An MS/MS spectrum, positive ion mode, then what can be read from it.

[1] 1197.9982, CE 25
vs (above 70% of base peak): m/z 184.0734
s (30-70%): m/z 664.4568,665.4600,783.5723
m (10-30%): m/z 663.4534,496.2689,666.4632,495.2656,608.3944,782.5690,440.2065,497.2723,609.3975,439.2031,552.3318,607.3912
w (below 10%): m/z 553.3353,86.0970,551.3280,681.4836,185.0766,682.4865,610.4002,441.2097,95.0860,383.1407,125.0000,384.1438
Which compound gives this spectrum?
Fragments with one fitting formula: 95.0860 C7H11+, 86.0970 C5H12N+.

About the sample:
Sample origin: Mus musculus
Instrument: Thermo Q Exactive Plus Orbitrap
Study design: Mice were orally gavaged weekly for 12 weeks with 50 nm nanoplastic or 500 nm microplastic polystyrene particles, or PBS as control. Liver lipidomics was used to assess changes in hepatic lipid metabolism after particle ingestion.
Dose: 100 mg/kg body weight weekly
Treatment: 500 nm polystyrene microplastic
Time: 12 weeks
Material: liver
Run details: sample source: Liver
Title: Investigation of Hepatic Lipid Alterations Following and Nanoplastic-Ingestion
